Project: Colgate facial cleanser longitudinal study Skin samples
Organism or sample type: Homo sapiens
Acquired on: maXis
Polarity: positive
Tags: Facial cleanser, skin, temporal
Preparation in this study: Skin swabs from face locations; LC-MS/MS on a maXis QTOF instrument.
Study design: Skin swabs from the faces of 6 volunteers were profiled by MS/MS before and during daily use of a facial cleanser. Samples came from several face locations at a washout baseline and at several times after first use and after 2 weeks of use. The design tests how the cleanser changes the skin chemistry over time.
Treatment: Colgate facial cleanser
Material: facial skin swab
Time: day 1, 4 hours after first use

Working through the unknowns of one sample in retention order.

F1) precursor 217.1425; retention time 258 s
79.0521 2
91.0549 2 C7H7+
97.0982 3
98.1060 2
107.0846 2 C8H11+
125.0964 10 C8H13O+
135.0806 7 C9H11O+
143.1120 2
153.0898 5 C9H13O2+
171.1014 4 C9H15O3+
171.1359 10
189.1110 6 C9H17O4+
199.1315 10 C11H19O3+
217.1413 100 precursor
Which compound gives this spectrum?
Composition C11H21O4+; not identified further. A better scan would help confirm this.

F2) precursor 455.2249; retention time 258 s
125.1012 2
201.1305 2
211.0995 5
212.0964 2
223.1449 2
235.0927 2 C11H16NaO4+
239.1236 33 C11H20NaO4+
240.1272 7
267.1203 6
353.2325 2 C20H33O5+
357.2071 2
419.3115 2
453.2744 3
455.2266 100 precursor
Which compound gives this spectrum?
Tentative composition C21H36NaO9+.

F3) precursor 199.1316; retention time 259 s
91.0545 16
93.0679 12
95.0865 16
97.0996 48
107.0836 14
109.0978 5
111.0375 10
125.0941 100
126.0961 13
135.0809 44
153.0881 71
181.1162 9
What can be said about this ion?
Composition C11H19O3+; not identified further. A better scan would help confirm this. Much of the strong signal is not assigned to this ion.

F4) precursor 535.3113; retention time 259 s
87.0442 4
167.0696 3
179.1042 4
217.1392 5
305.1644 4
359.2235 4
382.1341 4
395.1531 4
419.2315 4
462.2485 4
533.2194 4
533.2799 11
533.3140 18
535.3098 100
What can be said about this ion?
Tentative composition C24H48NaO11+. This ion alone may not settle the call.

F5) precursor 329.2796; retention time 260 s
107.0815 4 C3H11N2O2+
114.0840 5
127.0736 4
135.1162 5 C10H15+
149.0609 6
185.1131 5
185.1308 7
226.2166 100 C14H28NO+
227.2193 14
233.0556 6
271.0988 5
291.2031 5
293.2129 6
329.2786 24 precursor
Best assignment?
Tentative composition C18H37N2O3+.
Chance of each structure: carboxymethyl-dimethyl-[3-(undecanoylamino)propyl]azanium, CCCCCCCCCCC(=O)NCCC[N+](C)(C)CC(=O)O as [M]+: 0.29 | CCCCCCCCCC(=O)NCCCC[N+](C)(C)CC(=O)[O-] as [M+H]+ (in silico): 0.03 | other: 0.68

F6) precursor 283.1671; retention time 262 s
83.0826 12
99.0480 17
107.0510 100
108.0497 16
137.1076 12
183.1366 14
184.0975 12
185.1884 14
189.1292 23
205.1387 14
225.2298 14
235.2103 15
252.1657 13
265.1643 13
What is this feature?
Tentative composition C19H23O2+. A better scan would help confirm this. Much of the strong signal is not assigned to this ion.

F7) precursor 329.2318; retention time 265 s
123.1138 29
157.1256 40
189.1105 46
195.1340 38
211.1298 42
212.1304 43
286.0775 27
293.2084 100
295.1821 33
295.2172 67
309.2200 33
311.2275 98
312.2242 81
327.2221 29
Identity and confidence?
Tentative composition C18H33O5+. Much of the strong signal is not assigned to this ion.

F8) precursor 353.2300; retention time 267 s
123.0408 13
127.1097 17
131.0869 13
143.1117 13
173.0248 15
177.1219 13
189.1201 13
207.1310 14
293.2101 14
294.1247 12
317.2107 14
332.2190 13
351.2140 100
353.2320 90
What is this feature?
Tentative composition C18H34NaO5+. The call may need more than this one scan.

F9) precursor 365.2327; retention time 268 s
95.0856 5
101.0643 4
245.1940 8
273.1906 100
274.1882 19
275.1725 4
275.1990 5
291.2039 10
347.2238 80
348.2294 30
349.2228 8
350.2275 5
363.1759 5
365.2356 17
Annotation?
Tentative composition C21H33O5+. A better scan would help confirm this.

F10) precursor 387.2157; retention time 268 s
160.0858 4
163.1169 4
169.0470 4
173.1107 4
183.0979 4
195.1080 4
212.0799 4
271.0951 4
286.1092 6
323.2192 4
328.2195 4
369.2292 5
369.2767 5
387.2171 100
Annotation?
Tentative composition C21H32NaO5+. This ion alone may not settle the call.

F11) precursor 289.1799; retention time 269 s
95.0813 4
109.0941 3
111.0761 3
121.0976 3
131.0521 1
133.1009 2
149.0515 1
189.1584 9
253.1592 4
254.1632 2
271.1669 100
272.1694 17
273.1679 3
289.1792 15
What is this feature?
Tentative composition C15H29O3S+. A better scan would help confirm this.

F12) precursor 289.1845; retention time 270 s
91.0509 3
97.0676 2
117.0731 2
119.0846 2
121.0991 2
147.0833 2
161.1343 2
189.1631 8 C14H21+
229.1241 2
271.1719 100 C15H27O2S+
272.1759 17
273.1639 3
287.2020 2
289.1810 23 precursor
What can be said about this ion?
Tentative composition C15H29O3S+. A better scan would help confirm this.
Chance of each structure for C15H28O3S [M+H]+: CCCCCCCC1(O)CC2CCCC(C1)S2(=O)=O: 0.13 | CCCCCCCCC1(O)CC2CCC(C1)S2(=O)=O: 0.10 | CC(C)CSCC(O)C1CCOC2(CCOCC2)C1: 0.03 | other: 0.74

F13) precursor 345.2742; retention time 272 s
146.1043 1
187.1399 1
226.2152 100 C14H28NO+
227.2181 12
228.2177 1
299.2603 1
345.2732 87 precursor
Identity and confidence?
[M+H]+ of C18H36N2O4; probably CCCCCCCCCCCC(=O)NCCN(CCO)CC(=O)O or a near isomer. Likely class: Carboxylic acids and derivatives.
Chance of each structure for C18H36N2O4 [M+H]+: CCCCCCCCCCCC(=O)NCCN(CCO)CC(=O)O: 0.70 | other: 0.30

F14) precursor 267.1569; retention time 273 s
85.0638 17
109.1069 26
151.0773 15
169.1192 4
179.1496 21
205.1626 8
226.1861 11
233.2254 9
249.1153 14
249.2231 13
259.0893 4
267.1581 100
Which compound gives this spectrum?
Tentative composition C13H24NaO4+. A better scan would help confirm this.

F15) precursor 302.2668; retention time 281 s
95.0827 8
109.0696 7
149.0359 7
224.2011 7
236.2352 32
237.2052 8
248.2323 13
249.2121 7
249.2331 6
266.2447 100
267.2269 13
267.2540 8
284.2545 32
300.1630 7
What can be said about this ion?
Tentative composition C17H36NO3+.

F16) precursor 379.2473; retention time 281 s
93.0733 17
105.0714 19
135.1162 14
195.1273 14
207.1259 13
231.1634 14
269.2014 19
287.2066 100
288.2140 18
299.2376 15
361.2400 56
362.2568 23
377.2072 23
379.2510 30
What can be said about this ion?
Tentative composition C22H35O5+. Much of the strong signal is not assigned to this ion.

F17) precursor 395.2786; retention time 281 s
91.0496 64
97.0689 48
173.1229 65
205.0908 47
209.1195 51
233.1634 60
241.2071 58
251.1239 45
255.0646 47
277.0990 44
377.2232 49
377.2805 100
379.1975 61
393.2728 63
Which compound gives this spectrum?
Tentative composition C23H39O5+. A better scan would help confirm this. Much of the strong signal is not assigned to this ion.

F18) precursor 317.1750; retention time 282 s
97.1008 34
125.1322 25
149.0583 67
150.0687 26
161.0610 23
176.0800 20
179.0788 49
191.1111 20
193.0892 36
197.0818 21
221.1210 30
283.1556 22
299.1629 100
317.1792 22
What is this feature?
Tentative composition C19H25O4+.

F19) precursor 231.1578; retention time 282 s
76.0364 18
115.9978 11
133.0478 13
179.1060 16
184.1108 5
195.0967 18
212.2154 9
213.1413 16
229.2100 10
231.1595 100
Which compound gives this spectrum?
Tentative composition C12H23O4+. A better scan would help confirm this.

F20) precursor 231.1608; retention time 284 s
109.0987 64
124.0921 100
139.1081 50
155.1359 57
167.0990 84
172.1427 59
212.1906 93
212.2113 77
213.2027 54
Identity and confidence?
Composition C12H23O4+; not identified further. A better scan would help confirm this.

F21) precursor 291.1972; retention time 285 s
97.1006 1
121.1003 1
245.1945 4
273.1861 100 C15H29O2S+
274.1893 18
275.1891 3
291.1955 19 precursor
Which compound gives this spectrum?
Tentative composition C15H31O3S+. May be an in-source fragment.

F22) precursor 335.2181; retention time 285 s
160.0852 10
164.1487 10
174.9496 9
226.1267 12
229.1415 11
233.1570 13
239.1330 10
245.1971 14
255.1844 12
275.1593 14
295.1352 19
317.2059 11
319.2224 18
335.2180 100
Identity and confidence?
Tentative composition C20H31O4+. A better scan would help confirm this.

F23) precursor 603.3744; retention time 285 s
86.0926 15
115.0758 17 C6H11O2+
147.0840 20 C7H15OS+
169.0907 16
171.1206 19 C10H19S+
235.1154 16
242.1982 15
273.1909 17
313.1838 100 C17H29O3S+
331.1842 16
585.3175 21
601.3143 16
601.3479 16
603.3764 28 precursor
Best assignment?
Tentative composition C30H60NaO6S2+. This ion alone may not settle the call.

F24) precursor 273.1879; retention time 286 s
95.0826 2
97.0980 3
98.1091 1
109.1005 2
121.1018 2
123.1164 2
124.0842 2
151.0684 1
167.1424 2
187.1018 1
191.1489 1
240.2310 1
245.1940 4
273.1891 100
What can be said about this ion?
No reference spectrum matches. No formula scored well. Neutral losses: CO to 245.1940. By mass alone: 123.1164 C9H15+.

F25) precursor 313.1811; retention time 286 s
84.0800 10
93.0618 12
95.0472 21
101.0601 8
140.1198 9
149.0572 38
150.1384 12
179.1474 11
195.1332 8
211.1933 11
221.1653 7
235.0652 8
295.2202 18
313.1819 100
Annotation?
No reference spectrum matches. No formula scored well. By mass alone: 84.0800 C5H10N+. Possible markers: 84.0800 (lysine or pipecolate immonium).

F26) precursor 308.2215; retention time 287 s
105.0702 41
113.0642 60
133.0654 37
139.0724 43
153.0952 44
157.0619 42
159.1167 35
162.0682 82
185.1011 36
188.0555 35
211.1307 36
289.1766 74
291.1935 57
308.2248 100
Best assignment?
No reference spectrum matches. No formula scored well. Neutral losses: NH3 to 291.1935. By mass alone: 159.1167 C12H15+, 105.0702 C8H9+.

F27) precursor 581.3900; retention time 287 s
122.0593 10
137.0931 9
167.1143 10
226.0739 9
230.2047 10
273.1828 56 C18H25O2+
274.1898 25
291.2002 100 C15H31O3S+
292.2096 14
448.3002 10
563.3823 12 C30H59O5S2+
566.3329 10
578.3566 9
579.2812 11
What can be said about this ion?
Tentative composition C30H61O6S2+. A better scan would help confirm this.

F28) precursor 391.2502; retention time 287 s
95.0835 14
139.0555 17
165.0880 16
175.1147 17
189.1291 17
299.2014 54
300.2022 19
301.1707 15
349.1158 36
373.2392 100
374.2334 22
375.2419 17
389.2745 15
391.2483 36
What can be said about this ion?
Tentative composition C20H39O5S+. The call may need more than this one scan.

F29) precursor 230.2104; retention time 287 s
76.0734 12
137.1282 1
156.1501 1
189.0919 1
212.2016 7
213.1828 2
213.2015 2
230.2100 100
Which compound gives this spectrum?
C13H28NO2+; most likely C13H27NO2 as [M+H]+. No structure assigned.
